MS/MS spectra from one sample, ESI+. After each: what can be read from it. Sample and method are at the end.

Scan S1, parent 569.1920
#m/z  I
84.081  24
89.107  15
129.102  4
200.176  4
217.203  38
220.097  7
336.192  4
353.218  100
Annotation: By mass alone: 89.107 C4H13N2+, 84.081 C5H10N+. RT = 3.2 min

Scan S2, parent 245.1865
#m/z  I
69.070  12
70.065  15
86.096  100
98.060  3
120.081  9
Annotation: Tentatively H-Leu-Ile-OH, CCC(C)C(NC(=O)C(N)CC(C)C)C(=O)O or a related isomer (C12H24N2O3, [M+H]+). Likely class: Carboxylic acids and derivatives. (p = 0.57). RT = 3.3 min.
Peak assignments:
- 69.070 C5H9+
- 70.065 C4H8N+
- 86.096 C5H12N+
- 120.081 C8H10N+

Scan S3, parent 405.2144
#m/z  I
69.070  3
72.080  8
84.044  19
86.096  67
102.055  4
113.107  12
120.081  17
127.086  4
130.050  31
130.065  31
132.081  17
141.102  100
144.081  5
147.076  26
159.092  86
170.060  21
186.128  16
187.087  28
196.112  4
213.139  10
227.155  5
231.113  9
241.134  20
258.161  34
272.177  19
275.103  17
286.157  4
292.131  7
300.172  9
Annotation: Tentatively CCC(C)C(N)C(=O)NC(Cc1c[nH]c2ccccc12)C(=O)NC(CO)C(=O)O or a related isomer (C20H28N4O5, [M+H]+). Likely class: Polypeptides. (p = 0.52). RT = 3.3 min.
Peak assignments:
- 72.080 C4H10N+
- 84.044 C4H6NO+
- 86.096 C5H12N+
- 102.055 C4H8NO2+
- 113.107 C6H13N2+
- 120.081 C8H10N+
- 130.050 C5H8NO3+
- 130.065 C9H8N+
- 132.081 C9H10N+
- 141.102 C7H13N2O+
- 144.081 C10H10N+
- 147.076 C5H11N2O3+
- 159.092 C10H11N2+
- 170.060 C11H8NO+
- 186.128 C13H16N+
- 187.087 C11H11N2O+
- 213.139 C14H17N2+
- 227.155 C15H19N2+
- 231.113 C13H15N2O2+
- 241.134 C15H17N2O+
- 258.161 C15H20N3O+
- 275.103 C14H15N2O4+
Structure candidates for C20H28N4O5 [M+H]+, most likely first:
- CC(C)CC(N)C(=O)NC(Cc1c[nH]c2ccccc12)C(=O)NC(CO)C(=O)O: 8%
- CCC(C)C(N)C(=O)NC(Cc1c[nH]c2ccccc12)C(=O)NC(CO)C(=O)O: 4%
- none of these: 88%

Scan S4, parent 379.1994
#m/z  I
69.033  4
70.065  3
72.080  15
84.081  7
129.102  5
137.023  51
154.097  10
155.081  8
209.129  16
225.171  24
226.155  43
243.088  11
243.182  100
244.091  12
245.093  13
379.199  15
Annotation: Ranked ion formulas (unconfirmed): C18H27N4O5+ 0.20. By mass alone: 155.081 C7H11N2O2+, 154.097 C7H12N3O+, 84.081 C5H10N+, 72.080 C4H10N+. RT = 3.3 min

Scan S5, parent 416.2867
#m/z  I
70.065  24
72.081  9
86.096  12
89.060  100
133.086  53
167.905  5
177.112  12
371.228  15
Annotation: Tentative composition C18H42NO9+. Likely class: Organooxygen compounds. (p = 0.84). RT = 3.3 min.
Peak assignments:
- 89.060 C4H9O2+
- 133.086 C6H13O3+
- 177.112 C8H17O4+
- 371.228 C16H35O9+ loss of C2H7N

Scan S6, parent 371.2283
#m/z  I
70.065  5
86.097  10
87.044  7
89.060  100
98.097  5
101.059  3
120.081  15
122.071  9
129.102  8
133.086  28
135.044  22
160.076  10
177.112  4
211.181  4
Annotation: Ranked ion formulas (unconfirmed): C16H35O9+ 0.47; C17H31N4O5+ 0.09. By mass alone: 133.086 C6H13O3+, 129.102 C6H13N2O+, 122.071 C6H8N3+, 120.081 C8H10N+, 89.060 C4H9O2+, 87.044 C4H7O2+, 86.097 C5H12N+, 70.065 C4H8N+. RT = 3.3 min

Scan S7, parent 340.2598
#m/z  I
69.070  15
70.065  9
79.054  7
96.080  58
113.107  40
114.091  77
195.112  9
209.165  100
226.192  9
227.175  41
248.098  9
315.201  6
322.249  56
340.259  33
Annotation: [M+H]+ of C18H33N3O3, probably O=C1CCCCCNC(=O)CCCCCNC(=O)CCCCCN1. (p = 0.75). RT = 3.3 min.
Peak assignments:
- 69.070 C5H9+
- 70.065 C4H8N+
- 79.054 C6H7+
- 96.080 C6H10N+
- 113.107 C6H13N2+
- 114.091 C6H12NO+
- 195.112 C10H15N2O2+
- 209.165 C12H21N2O+
- 226.192 C12H24N3O+
- 227.175 C12H23N2O2+
- 322.249 C18H32N3O2+ loss of H2O
- 340.259 C18H34N3O3+ precursor
Structure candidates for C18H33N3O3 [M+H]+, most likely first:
- O=C1CCCCCNC(=O)CCCCCNC(=O)CCCCCN1: 75%
- none of these: 25%

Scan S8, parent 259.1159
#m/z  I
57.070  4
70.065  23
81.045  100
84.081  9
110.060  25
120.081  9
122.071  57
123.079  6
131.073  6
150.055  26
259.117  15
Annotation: By mass alone: 122.071 C6H8N3+, 120.081 C8H10N+, 110.060 C6H8NO+, 84.081 C5H10N+, 81.045 C4H5N2+, 70.065 C4H8N+. RT = 3.4 min

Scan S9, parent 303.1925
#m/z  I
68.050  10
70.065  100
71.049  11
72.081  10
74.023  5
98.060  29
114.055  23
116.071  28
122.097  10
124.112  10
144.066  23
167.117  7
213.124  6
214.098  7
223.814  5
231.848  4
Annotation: Tentative composition C14H27N2O5+. (p = 0.67). RT = 3.4 min.
Peak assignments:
- 68.050 C4H6N+
- 70.065 C4H8N+
- 71.049 C4H7O+
- 72.081 C4H10N+
- 74.023 C2H4NO2+
- 98.060 C5H8NO+
- 114.055 C5H8NO2+
- 116.071 C5H10NO2+
- 122.097 C8H12N+
- 124.112 C8H14N+
- 144.066 C6H10NO3+
- 167.117 C9H15N2O+
- 213.124 C10H17N2O3+ loss of C4H10O2

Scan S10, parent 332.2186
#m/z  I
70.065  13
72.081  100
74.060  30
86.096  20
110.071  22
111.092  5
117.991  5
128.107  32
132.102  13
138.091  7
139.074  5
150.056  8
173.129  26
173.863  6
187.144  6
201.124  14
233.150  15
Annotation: Ion C15H30N3O5+, likely [M+H]+ of C15H29N3O5; structure open. Likely class: Polypeptides. (p = 0.97). RT = 3.4 min.
Peak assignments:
- 70.065 C4H8N+
- 72.081 C4H10N+
- 74.060 C3H8NO+
- 86.096 C5H12N+
- 110.071 C5H8N3+
- 111.092 C6H11N2+
- 128.107 C7H14NO+
- 132.102 C6H14NO2+
- 138.091 C8H12NO+
- 139.074 C8H11O2+
- 150.056 C8H8NO2+
- 173.129 C8H17N2O2+
- 187.144 C9H19N2O2+
- 201.124 C9H17N2O3+
- 233.150 C10H21N2O4+ loss of C5H9NO
Structure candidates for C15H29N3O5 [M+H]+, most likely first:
- Val-Thr-Leu, CC(C)CC(NC(=O)C(NC(=O)C(N)C(C)C)C(C)O)C(=O)O: 16%
- Val-Thr-Ile, CCC(C)C(NC(=O)C(NC(=O)C(N)C(C)C)C(C)O)C(=O)O: 6%
- none of these: 78%

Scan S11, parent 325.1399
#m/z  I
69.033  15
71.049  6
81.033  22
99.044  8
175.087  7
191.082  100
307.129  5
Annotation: [M+H]+ of C15H20N2O6, probably Quinoxalinedione + 2Methyl +, Cc1cc2[nH]c(=O)c(=O)n(CC(O)C(O)C(O)CO)c2cc1C. Likely class: Diazanaphthalenes. (p = 0.84). RT = 3.4 min.
Peak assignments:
- 69.033 C4H5O+
- 71.049 C4H7O+
- 81.033 C5H5O+
- 99.044 C5H7O2+
- 175.087 C10H11N2O+
- 191.082 C10H11N2O2+ (piece *n1c(=O)c(=O)[nH]c2cc(C)c(C)cc21)
- 307.129 C15H19N2O5+ loss of H2O
Structure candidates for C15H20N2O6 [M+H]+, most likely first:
- Quinoxalinedione + 2Methyl +, Cc1cc2[nH]c(=O)c(=O)n(CC(O)C(O)C(O)CO)c2cc1C: 84%
- none of these: 16%

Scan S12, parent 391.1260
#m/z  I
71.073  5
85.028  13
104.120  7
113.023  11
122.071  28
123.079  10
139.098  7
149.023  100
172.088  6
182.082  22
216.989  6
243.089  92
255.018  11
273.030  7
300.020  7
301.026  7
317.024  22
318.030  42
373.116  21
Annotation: Tentative composition C17H19N4O7+. This scan alone may not settle the call. (p = 0.73). RT = 3.4 min.
Peak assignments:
- 85.028 C4H5O2+
- 113.023 C5H5O3+
- 122.071 C6H8N3+
- 123.079 C6H9N3+•
- 139.098 C6H11N4+
- 149.023 C8H5O3+
- 182.082 C9H12NO3+
- 373.116 C17H17N4O6+ loss of H2O

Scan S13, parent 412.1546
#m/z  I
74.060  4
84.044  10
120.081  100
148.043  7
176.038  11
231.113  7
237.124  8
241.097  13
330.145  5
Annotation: Ranked ion formulas (unconfirmed): C18H26N3O6S+ 0.78. Top candidate: [M+H]+ of C18H25N3O6S. If C18H26N3O6S+: peaks explained: 330.145 C17H20N3O4+, 241.097 C14H13N2O2+, 237.124 C12H17N2O3+, 231.113 C13H15N2O2+, 176.038 C6H10NO3S+, 148.043 C5H10NO2S+, 120.081 C8H10N+, 84.044 C4H6NO+. RT = 3.4 min

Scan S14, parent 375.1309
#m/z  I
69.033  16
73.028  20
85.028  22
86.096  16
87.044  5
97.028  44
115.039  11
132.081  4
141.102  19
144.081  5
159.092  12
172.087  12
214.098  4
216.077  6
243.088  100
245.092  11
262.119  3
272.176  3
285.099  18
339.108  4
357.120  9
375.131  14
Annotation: Ion C17H19N4O6+, likely [M+H]+ of C17H18N4O6; structure open. Likely class: Pteridines and derivatives. (p = 0.96). RT = 3.5 min.
Peak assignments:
- 69.033 C4H5O+
- 73.028 C3H5O2+
- 85.028 C4H5O2+
- 86.096 C5H12N+
- 87.044 C4H7O2+
- 97.028 C5H5O2+
- 115.039 C5H7O3+
- 132.081 C9H10N+
- 141.102 C7H13N2O+
- 144.081 C10H10N+
- 159.092 C10H11N2+
- 172.087 C10H10N3+
- 214.098 C12H12N3O+
- 216.077 C11H10N3O2+
- 243.088 C12H11N4O2+
- 285.099 C14H13N4O3+ loss of C3H6O3
- 357.120 C17H17N4O5+ loss of H2O
- 375.131 C17H19N4O6+ precursor
Structure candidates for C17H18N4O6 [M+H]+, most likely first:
- Vitamin B2 aldehyde, Cc1cc2nc3c(=O)[nH]c(=O)nc-3n(CC(O)C(O)C(O)C=O)c2cc1C: 30%
- Cc1cc2nc3c(=O)[nH]c(=O)nc-3n(CC3OC(O)C(O)C3O)c2cc1C: 14%
- none of these: 56%

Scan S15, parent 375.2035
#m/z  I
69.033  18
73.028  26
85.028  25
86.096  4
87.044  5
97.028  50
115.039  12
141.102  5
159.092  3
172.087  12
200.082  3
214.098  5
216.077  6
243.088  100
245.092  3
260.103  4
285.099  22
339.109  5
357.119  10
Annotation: Tentative composition C19H27N4O4+. (p = 0.65). RT = 3.5 min.
Peak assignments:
- 69.033 C4H5O+
- 73.028 C3H5O2+
- 85.028 C4H5O2+
- 87.044 C4H7O2+
- 97.028 C5H5O2+
- 115.039 C5H7O3+
- 141.102 C7H13N2O+
- 172.087 C10H10N3+
- 214.098 C12H12N3O+
- 216.077 C11H10N3O2+
- 243.088 C12H11N4O2+
- 285.099 C16H15NO4+•

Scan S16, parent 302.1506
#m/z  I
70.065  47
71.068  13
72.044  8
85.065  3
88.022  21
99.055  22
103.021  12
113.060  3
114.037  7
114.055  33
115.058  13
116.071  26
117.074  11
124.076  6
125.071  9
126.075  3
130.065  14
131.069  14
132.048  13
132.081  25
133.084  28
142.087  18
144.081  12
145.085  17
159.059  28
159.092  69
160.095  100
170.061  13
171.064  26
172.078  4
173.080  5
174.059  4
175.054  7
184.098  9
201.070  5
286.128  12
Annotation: Ion formula C16H20N3O3+; adduct and structure open. Likely class: Carboxylic acids and derivatives. (p = 1.00). RT = 3.5 min.
Peak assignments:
- 70.065 C4H8N+
- 72.044 C3H6NO+
- 99.055 C4H7N2O+
- 114.055 C5H8NO2+
- 116.071 C5H10NO2+
- 124.076 C7H10NO+
- 125.071 C6H9N2O+
- 130.065 C9H8N+
- 132.081 C9H10N+
- 142.087 C7H12NO2+
- 144.081 C10H10N+
- 159.092 C10H11N2+
- 170.061 C11H8NO+
- 171.064 C6H9N3O3+•
- 184.098 C9H14NO3+

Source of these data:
Sample origin: Burkholderia
Mass spectrometer: Orbitrap ID-X
Preparation in this study: Culture extracts made by butanol extraction, XAD resin adsorption or methanol pellet extraction; non-targeted LC-MS/MS on an Orbitrap ID-X.
Medium: M9
Extract: butanol
Method: Orbitrap ID-X LC-MS/MS
Data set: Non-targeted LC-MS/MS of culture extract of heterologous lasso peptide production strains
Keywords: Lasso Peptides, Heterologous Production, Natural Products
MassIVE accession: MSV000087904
